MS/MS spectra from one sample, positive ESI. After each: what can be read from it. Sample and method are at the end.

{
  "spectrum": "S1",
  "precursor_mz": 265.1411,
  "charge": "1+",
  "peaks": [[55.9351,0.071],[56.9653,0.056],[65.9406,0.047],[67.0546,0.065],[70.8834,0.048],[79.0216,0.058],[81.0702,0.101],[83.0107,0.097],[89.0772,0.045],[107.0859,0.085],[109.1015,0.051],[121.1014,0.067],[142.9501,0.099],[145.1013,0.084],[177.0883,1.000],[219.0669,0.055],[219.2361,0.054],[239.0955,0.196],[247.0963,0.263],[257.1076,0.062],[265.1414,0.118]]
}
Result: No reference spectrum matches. No formula scored well. Fragments with one fitting formula: 109.1015 C8H13+, 107.0859 C8H11+, 81.0702 C6H9+, 67.0546 C5H7+. RT 181 s.

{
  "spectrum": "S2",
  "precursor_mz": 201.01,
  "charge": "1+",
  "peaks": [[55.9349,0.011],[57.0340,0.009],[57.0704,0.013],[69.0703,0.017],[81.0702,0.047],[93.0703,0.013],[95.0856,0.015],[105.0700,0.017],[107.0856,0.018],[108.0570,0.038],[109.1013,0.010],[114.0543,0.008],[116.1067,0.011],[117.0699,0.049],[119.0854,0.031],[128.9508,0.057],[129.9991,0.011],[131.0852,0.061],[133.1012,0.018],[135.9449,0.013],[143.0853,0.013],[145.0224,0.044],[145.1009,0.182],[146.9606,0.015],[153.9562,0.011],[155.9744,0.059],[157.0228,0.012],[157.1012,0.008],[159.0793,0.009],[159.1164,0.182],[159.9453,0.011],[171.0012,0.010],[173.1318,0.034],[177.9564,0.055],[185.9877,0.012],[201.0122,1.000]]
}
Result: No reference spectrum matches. No formula scored well. RT 188 s.

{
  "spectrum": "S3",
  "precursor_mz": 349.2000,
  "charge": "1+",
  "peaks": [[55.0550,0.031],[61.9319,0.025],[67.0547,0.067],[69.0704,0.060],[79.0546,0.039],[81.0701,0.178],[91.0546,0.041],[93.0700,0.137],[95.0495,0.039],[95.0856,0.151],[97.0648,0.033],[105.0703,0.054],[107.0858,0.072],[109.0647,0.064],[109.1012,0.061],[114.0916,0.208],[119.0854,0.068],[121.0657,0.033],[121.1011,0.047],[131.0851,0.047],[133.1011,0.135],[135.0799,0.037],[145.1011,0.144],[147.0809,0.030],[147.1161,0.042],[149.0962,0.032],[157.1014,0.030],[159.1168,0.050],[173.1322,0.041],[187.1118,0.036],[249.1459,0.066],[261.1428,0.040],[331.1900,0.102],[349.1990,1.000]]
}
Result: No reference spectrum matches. No formula scored well. Fragments with one fitting formula: 173.1322 C13H17+, 159.1168 C12H15+, 157.1014 C12H13+, 145.1011 C11H13+, 121.0657 C8H9O+, 119.0854 C9H11+, 114.0916 C6H12NO+, 109.1012 C8H13+, 107.0858 C8H11+, 105.0703 C8H9+, 95.0856 C7H11+, 95.0495 C6H7O+, 93.0700 C7H9+, 91.0546 C7H7+, 81.0701 C6H9+, 79.0546 C6H7+, 69.0704 C5H9+, 67.0547 C5H7+, 55.0550 C4H7+. Possible markers: 91.0546 (benzyl or tropylium). RT 188 s.

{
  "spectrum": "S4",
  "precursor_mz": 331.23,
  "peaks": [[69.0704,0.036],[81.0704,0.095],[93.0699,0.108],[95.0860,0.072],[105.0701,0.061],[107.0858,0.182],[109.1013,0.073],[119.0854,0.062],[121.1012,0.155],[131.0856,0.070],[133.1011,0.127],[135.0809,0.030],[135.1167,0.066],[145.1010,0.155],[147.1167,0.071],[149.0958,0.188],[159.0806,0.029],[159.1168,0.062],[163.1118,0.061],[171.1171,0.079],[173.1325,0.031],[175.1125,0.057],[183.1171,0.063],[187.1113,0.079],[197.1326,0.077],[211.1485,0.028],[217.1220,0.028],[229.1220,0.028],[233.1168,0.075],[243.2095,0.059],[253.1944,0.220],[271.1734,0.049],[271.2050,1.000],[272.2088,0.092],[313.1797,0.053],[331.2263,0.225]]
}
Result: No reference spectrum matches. No formula scored well. Fragments with one fitting formula: 131.0856 C10H11+, 119.0854 C9H11+, 109.1013 C8H13+, 107.0858 C8H11+, 105.0701 C8H9+, 95.0860 C7H11+, 93.0699 C7H9+, 81.0704 C6H9+. RT 188 s.

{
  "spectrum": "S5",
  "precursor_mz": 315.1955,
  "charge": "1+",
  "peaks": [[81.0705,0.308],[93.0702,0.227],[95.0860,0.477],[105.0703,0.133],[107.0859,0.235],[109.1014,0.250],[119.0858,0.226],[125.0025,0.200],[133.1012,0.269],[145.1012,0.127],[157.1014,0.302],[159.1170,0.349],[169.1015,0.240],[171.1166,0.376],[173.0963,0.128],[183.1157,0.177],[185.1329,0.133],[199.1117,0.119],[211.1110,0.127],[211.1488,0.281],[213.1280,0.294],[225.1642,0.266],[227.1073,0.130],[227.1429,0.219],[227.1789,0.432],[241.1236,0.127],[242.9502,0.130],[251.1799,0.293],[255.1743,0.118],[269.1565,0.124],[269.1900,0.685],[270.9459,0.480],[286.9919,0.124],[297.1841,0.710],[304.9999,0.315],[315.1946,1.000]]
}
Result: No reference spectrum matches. No formula scored well. Fragments with one fitting formula: 171.1166 C13H15+, 169.1015 C13H13+, 159.1170 C12H15+, 157.1014 C12H13+, 145.1012 C11H13+, 119.0858 C9H11+, 109.1014 C8H13+, 107.0859 C8H11+, 105.0703 C8H9+, 95.0860 C7H11+, 93.0702 C7H9+, 81.0705 C6H9+. RT 192 s.

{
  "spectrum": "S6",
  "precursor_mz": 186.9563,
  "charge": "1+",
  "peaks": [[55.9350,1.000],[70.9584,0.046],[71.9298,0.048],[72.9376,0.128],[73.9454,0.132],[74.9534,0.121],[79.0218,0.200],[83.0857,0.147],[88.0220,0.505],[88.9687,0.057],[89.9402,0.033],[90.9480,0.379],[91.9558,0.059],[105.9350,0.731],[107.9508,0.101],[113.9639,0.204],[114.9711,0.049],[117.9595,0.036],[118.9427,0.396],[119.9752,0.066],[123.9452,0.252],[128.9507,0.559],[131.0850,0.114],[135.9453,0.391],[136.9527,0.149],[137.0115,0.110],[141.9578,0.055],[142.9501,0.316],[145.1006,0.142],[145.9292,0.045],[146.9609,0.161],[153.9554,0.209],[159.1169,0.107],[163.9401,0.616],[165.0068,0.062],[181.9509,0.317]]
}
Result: Reads as inorganic or metal-containing ion. RT 189 s.

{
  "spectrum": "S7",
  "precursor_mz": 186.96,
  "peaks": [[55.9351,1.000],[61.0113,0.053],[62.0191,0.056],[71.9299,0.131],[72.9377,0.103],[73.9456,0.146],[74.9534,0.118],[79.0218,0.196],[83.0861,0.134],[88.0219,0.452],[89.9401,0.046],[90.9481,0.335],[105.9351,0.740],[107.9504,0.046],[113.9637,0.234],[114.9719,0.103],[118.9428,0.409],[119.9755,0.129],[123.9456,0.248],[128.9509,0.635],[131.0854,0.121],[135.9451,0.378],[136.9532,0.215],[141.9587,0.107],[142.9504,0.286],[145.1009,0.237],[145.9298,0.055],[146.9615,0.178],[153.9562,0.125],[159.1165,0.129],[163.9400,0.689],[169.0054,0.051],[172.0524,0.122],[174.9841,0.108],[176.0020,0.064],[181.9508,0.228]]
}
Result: Reads as inorganic or metal-containing ion. RT 185 s.

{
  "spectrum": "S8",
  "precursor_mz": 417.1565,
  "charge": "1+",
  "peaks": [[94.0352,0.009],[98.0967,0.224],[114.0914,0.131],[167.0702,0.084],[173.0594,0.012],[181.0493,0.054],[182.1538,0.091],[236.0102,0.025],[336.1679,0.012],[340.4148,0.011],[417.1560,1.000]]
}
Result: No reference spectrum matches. No formula scored well. Fragments with one fitting formula: 98.0967 C6H12N+. RT 191 s.

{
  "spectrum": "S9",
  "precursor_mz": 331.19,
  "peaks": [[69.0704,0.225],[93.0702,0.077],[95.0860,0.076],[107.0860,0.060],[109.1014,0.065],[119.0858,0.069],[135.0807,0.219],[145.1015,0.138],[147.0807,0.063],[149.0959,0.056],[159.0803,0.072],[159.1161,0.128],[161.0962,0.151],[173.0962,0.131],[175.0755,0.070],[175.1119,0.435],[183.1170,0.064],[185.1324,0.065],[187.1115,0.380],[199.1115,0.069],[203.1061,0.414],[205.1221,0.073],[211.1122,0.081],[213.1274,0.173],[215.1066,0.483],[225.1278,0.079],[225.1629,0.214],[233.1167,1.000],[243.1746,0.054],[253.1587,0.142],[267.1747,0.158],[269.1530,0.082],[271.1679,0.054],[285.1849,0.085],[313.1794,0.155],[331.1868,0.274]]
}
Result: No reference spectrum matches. No formula scored well. Fragments with one fitting formula: 145.1015 C11H13+, 135.0807 C9H11O+, 119.0858 C9H11+, 109.1014 C8H13+, 107.0860 C8H11+, 95.0860 C7H11+, 93.0702 C7H9+, 69.0704 C5H9+. RT 184 s.

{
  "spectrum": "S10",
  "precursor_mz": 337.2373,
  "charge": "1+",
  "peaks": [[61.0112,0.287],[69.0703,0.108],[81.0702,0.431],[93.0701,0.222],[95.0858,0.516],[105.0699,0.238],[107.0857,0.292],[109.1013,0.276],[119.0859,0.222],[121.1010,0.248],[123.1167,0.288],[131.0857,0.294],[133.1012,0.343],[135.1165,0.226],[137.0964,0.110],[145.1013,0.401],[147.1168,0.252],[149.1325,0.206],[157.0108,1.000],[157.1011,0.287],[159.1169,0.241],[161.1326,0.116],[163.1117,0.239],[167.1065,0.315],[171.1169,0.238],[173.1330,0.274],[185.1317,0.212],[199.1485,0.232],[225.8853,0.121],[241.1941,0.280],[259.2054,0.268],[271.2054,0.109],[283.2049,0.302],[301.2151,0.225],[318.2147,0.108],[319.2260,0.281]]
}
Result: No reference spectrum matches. No formula scored well. Fragments with one fitting formula: 173.1330 C13H17+, 161.1326 C12H17+, 159.1169 C12H15+, 149.1325 C11H17+, 145.1013 C11H13+, 137.0964 C9H13O+, 131.0857 C10H11+, 119.0859 C9H11+, 109.1013 C8H13+, 107.0857 C8H11+, 105.0699 C8H9+, 95.0858 C7H11+, 93.0701 C7H9+, 81.0702 C6H9+, 69.0703 C5H9+. RT 192 s.

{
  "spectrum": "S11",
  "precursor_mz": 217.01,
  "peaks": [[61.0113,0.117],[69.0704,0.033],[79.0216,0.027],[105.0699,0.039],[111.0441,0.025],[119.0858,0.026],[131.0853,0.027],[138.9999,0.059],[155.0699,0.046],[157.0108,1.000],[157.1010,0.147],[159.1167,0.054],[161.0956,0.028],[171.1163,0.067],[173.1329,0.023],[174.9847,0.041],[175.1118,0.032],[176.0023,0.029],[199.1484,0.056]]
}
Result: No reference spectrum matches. No formula scored well. RT 184 s.

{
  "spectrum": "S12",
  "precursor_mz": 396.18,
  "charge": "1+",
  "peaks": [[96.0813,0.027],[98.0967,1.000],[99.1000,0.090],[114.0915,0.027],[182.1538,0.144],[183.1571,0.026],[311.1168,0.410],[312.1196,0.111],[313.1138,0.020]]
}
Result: [M+H]+ of C18H26N4O4S; best candidate, uncertain: CC(C)CC(=O)N1CCCC(COc2cccc3c2C(N)=NS(=O)(=O)N3)C1. What was isolated is the M+1 isotope of that ion. RT 191 s.

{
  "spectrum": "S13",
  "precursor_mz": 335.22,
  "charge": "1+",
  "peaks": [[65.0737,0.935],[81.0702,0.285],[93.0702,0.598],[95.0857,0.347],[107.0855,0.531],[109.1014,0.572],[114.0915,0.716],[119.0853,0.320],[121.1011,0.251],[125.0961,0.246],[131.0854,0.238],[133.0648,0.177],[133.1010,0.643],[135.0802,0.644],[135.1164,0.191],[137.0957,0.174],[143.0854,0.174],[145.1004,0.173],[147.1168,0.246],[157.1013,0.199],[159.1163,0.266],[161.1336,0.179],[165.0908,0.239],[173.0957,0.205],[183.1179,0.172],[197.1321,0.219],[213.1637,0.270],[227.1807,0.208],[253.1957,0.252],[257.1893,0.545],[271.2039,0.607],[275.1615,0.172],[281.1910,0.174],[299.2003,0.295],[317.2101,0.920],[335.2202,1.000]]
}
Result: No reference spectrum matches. No formula scored well. Fragments with one fitting formula: 157.1013 C12H13+, 143.0854 C11H11+, 131.0854 C10H11+, 119.0853 C9H11+, 114.0915 C6H12NO+, 109.1014 C8H13+, 107.0855 C8H11+, 95.0857 C7H11+, 93.0702 C7H9+, 81.0702 C6H9+. RT 183 s.

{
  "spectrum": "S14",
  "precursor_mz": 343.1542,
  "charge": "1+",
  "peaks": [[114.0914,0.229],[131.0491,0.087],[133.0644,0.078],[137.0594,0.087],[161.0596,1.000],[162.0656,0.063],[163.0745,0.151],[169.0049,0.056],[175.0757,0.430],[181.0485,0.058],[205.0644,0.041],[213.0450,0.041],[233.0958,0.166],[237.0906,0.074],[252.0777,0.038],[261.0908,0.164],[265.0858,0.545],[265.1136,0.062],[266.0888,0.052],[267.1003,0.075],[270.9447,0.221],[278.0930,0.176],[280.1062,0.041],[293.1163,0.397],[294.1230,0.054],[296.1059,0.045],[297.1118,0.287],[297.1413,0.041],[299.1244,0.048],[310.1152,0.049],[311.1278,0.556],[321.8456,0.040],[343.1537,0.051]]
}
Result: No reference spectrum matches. No formula scored well. Fragments with one fitting formula: 114.0914 C6H12NO+. RT 185 s.

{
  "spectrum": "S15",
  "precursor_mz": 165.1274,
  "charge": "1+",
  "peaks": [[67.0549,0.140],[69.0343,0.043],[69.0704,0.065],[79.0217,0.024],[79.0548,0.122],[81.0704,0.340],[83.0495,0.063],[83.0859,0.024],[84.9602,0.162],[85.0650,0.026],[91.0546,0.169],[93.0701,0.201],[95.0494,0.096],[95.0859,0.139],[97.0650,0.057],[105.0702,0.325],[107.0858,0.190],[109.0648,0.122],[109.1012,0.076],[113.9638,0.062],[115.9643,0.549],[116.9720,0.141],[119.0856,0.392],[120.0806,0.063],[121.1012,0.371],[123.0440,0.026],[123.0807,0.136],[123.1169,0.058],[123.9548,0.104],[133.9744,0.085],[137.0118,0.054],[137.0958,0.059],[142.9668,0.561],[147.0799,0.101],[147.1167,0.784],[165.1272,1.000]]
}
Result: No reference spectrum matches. No formula scored well. Fragments with one fitting formula: 123.0807 C8H11O+, 120.0806 C8H10N+, 119.0856 C9H11+, 109.1012 C8H13+, 107.0858 C8H11+, 105.0702 C8H9+, 97.0650 C6H9O+, 95.0859 C7H11+, 95.0494 C6H7O+, 93.0701 C7H9+, 91.0546 C7H7+, 83.0495 C5H7O+, 81.0704 C6H9+, 79.0548 C6H7+, 69.0704 C5H9+, 69.0343 C4H5O+, 67.0549 C5H7+. Possible markers: 91.0546 (benzyl or tropylium). RT 188 s.

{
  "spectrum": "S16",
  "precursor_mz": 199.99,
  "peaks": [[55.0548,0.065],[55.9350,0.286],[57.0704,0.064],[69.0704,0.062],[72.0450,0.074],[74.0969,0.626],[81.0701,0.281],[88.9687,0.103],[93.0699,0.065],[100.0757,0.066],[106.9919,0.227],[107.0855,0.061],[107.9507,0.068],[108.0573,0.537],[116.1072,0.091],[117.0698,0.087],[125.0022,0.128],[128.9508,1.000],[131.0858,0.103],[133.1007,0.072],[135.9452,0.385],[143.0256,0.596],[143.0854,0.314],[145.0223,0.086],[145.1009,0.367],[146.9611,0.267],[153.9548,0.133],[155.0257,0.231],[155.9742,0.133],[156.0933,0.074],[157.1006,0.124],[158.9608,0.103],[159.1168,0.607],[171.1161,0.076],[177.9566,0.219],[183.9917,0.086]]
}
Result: Likely iron adduct ion: FeC4H13O3Cl+. This scan alone may not settle the call. RT 189 s.

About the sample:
Species: Euphorbiaceae
Acquired on: Q-Exactive Plus
Preparation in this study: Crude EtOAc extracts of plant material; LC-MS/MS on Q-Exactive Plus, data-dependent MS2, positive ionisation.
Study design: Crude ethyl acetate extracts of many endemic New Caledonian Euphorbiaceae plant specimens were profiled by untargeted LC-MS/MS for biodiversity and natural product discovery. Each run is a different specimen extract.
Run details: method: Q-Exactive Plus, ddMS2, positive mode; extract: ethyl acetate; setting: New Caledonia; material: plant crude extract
Dataset: New Caledonian Euphorbiaceae part2
Accession: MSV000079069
